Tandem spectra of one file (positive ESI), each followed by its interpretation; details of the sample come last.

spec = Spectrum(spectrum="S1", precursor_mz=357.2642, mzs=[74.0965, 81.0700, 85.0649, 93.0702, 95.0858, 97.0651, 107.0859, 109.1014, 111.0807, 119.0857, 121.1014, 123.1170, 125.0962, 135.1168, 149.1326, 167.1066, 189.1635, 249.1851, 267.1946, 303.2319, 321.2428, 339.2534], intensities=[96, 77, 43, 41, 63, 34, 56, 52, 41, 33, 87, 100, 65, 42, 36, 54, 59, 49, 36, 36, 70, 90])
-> Likely formula C20H36O5 ([M+H]+, ion C20H37O5+). Elutes at 325 s.
Peak formulas, by exact mass: 81.0700 C6H9+; 85.0649 C5H9O+; 93.0702 C7H9+; 95.0858 C7H11+; 97.0651 C6H9O+; 107.0859 C8H11+; 109.1014 C8H13+; 111.0807 C7H11O+; 119.0857 C9H11+; 121.1014 C9H13+; 123.1170 C9H15+; 125.0962 C8H13O+; 135.1168 C10H15+; 149.1326 C11H17+; 167.1066 C10H15O2+ (loss of C10H22O3); 189.1635 C14H21+ (loss of C6H16O5); 267.1946 C16H27O3+ (loss of C4H10O2); 303.2319 C20H31O2+ (loss of 3 H2O); 321.2428 C20H33O3+ (loss of 2 H2O); 339.2534 C20H35O4+ (loss of H2O)

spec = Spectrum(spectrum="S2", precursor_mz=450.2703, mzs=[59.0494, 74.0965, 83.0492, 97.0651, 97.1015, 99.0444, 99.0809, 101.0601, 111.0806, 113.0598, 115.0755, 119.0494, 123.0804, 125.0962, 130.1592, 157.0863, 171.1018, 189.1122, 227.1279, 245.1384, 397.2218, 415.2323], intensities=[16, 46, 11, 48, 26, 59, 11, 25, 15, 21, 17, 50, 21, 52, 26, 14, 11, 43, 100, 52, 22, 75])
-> Tentative composition C21H40NO9+. Elutes at 331 s.
Peak formulas, by exact mass: 59.0494 C3H7O+; 74.0965 C4H12N+; 83.0492 C5H7O+; 97.0651 C6H9O+; 97.1015 C7H13+; 99.0444 C5H7O2+; 99.0809 C6H11O+; 101.0601 C5H9O2+; 111.0806 C7H11O+; 113.0598 C6H9O2+; 115.0755 C6H11O2+; 119.0494 C8H7O+; 123.0804 C8H11O+; 125.0962 C8H13O+; 130.1592 C8H20N+; 157.0863 C8H13O3+; 171.1018 C9H15O3+; 189.1122 C9H17O4+; 227.1279 C12H19O4+; 245.1384 C12H21O5+; 397.2218 C21H33O7+ (loss of 2 H2O + NH3); 415.2323 C21H35O8+ (loss of H2O + NH3)

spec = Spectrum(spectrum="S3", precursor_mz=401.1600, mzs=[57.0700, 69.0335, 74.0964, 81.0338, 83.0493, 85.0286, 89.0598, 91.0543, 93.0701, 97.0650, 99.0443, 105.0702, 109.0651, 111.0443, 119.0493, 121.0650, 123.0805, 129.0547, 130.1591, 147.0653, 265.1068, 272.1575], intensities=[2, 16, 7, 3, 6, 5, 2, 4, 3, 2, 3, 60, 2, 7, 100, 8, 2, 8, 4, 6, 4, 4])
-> Likely formula C22H24O7 ([M+H]+, ion C22H25O7+). Elutes at 326 s.
Chance of each structure for C22H24O7 [M+H]+: Cc1ccc(C(=O)OC2OC3COC(c4ccc(C)cc4)OC3C(O)C2O)cc1: 0.07; Cc1ccc(C2OC3COC(c4ccc(C=O)cc4)OC3C(C(O)CO)O2)cc1 (in silico): 0.06; something else: 0.87
Peak formulas, by exact mass: 69.0335 C4H5O+; 83.0493 C5H7O+; 85.0286 C4H5O2+; 91.0543 C7H7+; 105.0702 C8H9+; 111.0443 C6H7O2+; 119.0493 C8H7O+; 121.0650 C8H9O+; 129.0547 C6H9O3+; 147.0653 C6H11O4+

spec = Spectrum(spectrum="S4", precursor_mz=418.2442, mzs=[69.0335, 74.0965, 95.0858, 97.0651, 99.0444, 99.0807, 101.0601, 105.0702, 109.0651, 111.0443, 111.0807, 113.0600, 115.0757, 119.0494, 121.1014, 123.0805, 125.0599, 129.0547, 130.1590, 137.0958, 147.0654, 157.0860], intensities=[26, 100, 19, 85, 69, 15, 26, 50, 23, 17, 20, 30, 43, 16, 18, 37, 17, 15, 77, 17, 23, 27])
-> Tentative composition C20H36NO8+. Elutes at 328 s.
Peak formulas, by exact mass: 69.0335 C4H5O+; 95.0858 C7H11+; 97.0651 C6H9O+; 99.0444 C5H7O2+; 99.0807 C6H11O+; 101.0601 C5H9O2+; 105.0702 C8H9+; 109.0651 C7H9O+; 111.0443 C6H7O2+; 111.0807 C7H11O+; 113.0600 C6H9O2+; 115.0757 C6H11O2+; 119.0494 C8H7O+; 121.1014 C9H13+; 123.0805 C8H11O+; 125.0599 C7H9O2+; 129.0547 C6H9O3+; 137.0958 C9H13O+; 147.0654 C6H11O4+; 157.0860 C8H13O3+

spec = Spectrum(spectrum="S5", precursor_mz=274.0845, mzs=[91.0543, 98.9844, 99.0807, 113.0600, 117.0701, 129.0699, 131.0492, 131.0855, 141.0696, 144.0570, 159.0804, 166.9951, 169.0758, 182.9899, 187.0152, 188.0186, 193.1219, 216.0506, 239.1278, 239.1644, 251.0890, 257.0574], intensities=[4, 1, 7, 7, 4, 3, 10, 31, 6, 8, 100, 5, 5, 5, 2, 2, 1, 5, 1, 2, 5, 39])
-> Tentative composition C11H17NO5P+. Elutes at 316 s.
Peak formulas, by exact mass: 99.0807 C6H11O+ (loss of C5H6NO4P); 113.0600 C6H9O2+ (loss of C5H8NO3P); 117.0701 C9H9+ (loss of C2H8NO5P); 131.0492 C9H7O+ (loss of C2H10NO4P); 131.0855 C10H11+ (loss of CH6NO5P); 141.0696 C11H9+ (loss of H8NO5P); 257.0574 C11H14O5P+ (loss of NH3)

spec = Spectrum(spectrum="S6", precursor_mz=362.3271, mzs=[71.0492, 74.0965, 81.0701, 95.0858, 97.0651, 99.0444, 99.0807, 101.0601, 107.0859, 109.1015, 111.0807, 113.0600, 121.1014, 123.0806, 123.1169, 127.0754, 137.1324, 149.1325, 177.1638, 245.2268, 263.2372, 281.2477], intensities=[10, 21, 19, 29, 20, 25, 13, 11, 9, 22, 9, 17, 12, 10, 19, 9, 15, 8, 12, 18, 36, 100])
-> Tentative composition C20H44NO4+. Elutes at 317 s.
Peak formulas, by exact mass: 71.0492 C4H7O+; 81.0701 C6H9+; 95.0858 C7H11+; 97.0651 C6H9O+; 99.0444 C5H7O2+; 99.0807 C6H11O+; 101.0601 C5H9O2+; 107.0859 C8H11+; 109.1015 C8H13+; 111.0807 C7H11O+; 113.0600 C6H9O2+; 121.1014 C9H13+; 123.0806 C8H11O+; 123.1169 C9H15+; 127.0754 C7H11O2+; 137.1324 C10H17+; 149.1325 C11H17+; 177.1638 C13H21+ (loss of C7H23NO4); 245.2268 C18H29+ (loss of C2H15NO4); 263.2372 C18H31O+ (loss of C2H13NO3); 281.2477 C18H33O2+ (loss of C2H11NO2)

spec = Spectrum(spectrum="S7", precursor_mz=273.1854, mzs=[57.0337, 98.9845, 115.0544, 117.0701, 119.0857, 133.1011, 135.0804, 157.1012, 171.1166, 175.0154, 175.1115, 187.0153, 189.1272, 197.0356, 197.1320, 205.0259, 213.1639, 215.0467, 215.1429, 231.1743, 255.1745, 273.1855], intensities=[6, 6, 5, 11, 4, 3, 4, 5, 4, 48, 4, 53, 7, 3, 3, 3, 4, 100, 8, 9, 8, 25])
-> The ion is C18H25O2+. Much of the strong signal is not assigned to this ion. Elutes at 322 s.

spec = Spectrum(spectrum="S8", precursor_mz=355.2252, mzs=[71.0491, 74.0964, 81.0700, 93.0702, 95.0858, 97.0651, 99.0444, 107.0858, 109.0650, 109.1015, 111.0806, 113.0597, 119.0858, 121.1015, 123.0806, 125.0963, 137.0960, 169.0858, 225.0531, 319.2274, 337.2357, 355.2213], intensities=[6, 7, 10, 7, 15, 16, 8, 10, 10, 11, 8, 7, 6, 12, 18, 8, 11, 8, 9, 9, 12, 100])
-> Fragments with one fitting formula: 121.1015 C9H13+, 119.0858 C9H11+, 109.1015 C8H13+, 107.0858 C8H11+, 99.0444 C5H7O2+, 97.0651 C6H9O+, 95.0858 C7H11+, 93.0702 C7H9+, 81.0700 C6H9+, 74.0964 C4H12N+. Elutes at 317 s.

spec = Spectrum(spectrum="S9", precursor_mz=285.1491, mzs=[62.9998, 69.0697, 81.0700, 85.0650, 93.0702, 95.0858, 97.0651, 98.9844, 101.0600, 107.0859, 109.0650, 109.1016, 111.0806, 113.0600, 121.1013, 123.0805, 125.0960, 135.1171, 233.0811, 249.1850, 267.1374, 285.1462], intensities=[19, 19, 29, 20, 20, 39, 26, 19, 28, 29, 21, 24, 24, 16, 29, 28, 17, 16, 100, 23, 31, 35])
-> Tentative composition C18H21O3+. Elutes at 322 s.
Peak formulas, by exact mass: 69.0697 C5H9+; 81.0700 C6H9+; 85.0650 C5H9O+; 93.0702 C7H9+ (loss of C11H12O3); 95.0858 C7H11+ (loss of C11H10O3); 97.0651 C6H9O+ (loss of C12H12O2); 101.0600 C5H9O2+ (loss of C13H12O); 107.0859 C8H11+ (loss of C10H10O3); 109.0650 C7H9O+ (loss of C11H12O2); 109.1016 C8H13+ (loss of C10H8O3); 111.0806 C7H11O+ (loss of C11H10O2); 113.0600 C6H9O2+ (loss of C12H12O); 121.1013 C9H13+ (loss of C9H8O3); 123.0805 C8H11O+ (loss of C10H10O2); 125.0960 C8H13O+ (loss of C10H8O2); 135.1171 C10H15+ (loss of C8H6O3); 267.1374 C18H19O2+ (loss of H2O); 285.1462 precursor

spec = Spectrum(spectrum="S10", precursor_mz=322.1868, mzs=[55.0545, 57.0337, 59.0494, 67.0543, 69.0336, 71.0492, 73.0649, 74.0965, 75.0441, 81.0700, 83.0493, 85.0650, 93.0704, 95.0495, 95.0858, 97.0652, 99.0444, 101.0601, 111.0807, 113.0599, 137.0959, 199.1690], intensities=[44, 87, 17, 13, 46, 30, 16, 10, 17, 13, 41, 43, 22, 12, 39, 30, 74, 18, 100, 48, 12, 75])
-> Likely formula C14H24O7 ([M+NH4]+, ion C14H28NO7+). Elutes at 324 s.
Peak formulas, by exact mass: 55.0545 C4H7+; 57.0337 C3H5O+; 59.0494 C3H7O+; 67.0543 C5H7+; 69.0336 C4H5O+; 71.0492 C4H7O+; 73.0649 C4H9O+; 75.0441 C3H7O2+; 81.0700 C6H9+; 83.0493 C5H7O+; 85.0650 C5H9O+; 93.0704 C7H9+; 95.0495 C6H7O+; 95.0858 C7H11+; 97.0652 C6H9O+; 99.0444 C5H7O2+; 101.0601 C5H9O2+; 111.0807 C7H11O+; 113.0599 C6H9O2+; 137.0959 C9H13O+ (loss of C5H15NO6); 199.1690 C12H23O2+ (loss of C2H5NO5)

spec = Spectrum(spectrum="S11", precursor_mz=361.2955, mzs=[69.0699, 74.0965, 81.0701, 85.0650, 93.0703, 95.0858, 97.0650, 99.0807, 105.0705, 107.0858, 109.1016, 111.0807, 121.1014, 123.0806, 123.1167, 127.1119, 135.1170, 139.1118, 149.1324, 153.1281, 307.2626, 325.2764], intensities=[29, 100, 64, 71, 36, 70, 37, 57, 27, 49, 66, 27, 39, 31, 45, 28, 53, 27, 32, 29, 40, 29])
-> Likely formula C20H40O5 ([M+H]+, ion C20H41O5+). Elutes at 336 s.
Peak formulas, by exact mass: 69.0699 C5H9+; 81.0701 C6H9+; 85.0650 C5H9O+; 93.0703 C7H9+; 95.0858 C7H11+; 97.0650 C6H9O+; 99.0807 C6H11O+; 105.0705 C8H9+; 107.0858 C8H11+; 109.1016 C8H13+; 111.0807 C7H11O+; 121.1014 C9H13+; 123.0806 C8H11O+; 123.1167 C9H15+; 127.1119 C8H15O+; 135.1170 C10H15+; 139.1118 C9H15O+; 149.1324 C11H17+; 153.1281 C10H17O+; 307.2626 C20H35O2+ (loss of 3 H2O)

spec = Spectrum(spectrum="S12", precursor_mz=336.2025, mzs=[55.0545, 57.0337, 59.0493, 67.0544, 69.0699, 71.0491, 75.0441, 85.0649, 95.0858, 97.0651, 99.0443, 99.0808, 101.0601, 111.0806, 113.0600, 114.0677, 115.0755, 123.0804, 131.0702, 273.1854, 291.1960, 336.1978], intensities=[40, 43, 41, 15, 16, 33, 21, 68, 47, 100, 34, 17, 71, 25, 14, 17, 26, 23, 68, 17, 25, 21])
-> Likely formula C15H26O7 ([M+NH4]+, ion C15H30NO7+). Elutes at 326 s.
Peak formulas, by exact mass: 55.0545 C4H7+; 57.0337 C3H5O+; 59.0493 C3H7O+; 67.0544 C5H7+; 69.0699 C5H9+; 71.0491 C4H7O+; 75.0441 C3H7O2+; 85.0649 C5H9O+; 95.0858 C7H11+; 97.0651 C6H9O+; 99.0443 C5H7O2+; 99.0808 C6H11O+; 101.0601 C5H9O2+; 111.0806 C7H11O+; 113.0600 C6H9O2+; 115.0755 C6H11O2+; 123.0804 C8H11O+; 131.0702 C6H11O3+

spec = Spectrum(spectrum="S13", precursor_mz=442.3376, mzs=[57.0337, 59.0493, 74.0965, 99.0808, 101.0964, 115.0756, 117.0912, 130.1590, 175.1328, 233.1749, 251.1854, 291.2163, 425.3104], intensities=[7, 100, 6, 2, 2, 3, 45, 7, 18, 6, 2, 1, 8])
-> Likely PPG (7), CC(O)COC(C)COC(C)COC(C)COC(C)COC(C)COC(C)CO (C21H44O8, [M+NH4]+). Class: Organooxygen compounds. Elutes at 313 s.
Chance of each structure for C21H44O8 [M+NH4]+: PPG (7), CC(O)COC(C)COC(C)COC(C)COC(C)COC(C)COC(C)CO: 0.86; CC(O)COCC(C)OCC(C)OCC(C)OCC(C)OCC(C)OCC(C)O: 0.03; something else: 0.11
Peak formulas, by exact mass: 57.0337 C3H5O+; 59.0493 C3H7O+; 117.0912 C6H13O2+; 175.1328 C9H19O3+; 233.1749 C12H25O4+; 425.3104 C21H45O8+ (loss of NH3)

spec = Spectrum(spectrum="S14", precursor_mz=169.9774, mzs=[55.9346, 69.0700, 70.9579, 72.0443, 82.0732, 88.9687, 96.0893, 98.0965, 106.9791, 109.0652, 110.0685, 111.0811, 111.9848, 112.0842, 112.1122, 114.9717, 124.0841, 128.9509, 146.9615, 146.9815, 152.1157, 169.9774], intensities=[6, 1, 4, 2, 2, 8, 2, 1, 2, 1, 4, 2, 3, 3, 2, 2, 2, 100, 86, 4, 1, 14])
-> Likely inorganic or metal-containing ion. Elutes at 340 s.

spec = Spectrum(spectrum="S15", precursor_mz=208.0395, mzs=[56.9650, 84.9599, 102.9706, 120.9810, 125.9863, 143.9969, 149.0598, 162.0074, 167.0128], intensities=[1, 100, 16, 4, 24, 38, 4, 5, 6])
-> Probably not a sample metabolite as such: calcium adduct ion, CaC7H10N3O2+. Elutes at 341 s.

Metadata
Species named by the depositors: Cyanobacteria
Mass spectrometer: Q Exactive
Study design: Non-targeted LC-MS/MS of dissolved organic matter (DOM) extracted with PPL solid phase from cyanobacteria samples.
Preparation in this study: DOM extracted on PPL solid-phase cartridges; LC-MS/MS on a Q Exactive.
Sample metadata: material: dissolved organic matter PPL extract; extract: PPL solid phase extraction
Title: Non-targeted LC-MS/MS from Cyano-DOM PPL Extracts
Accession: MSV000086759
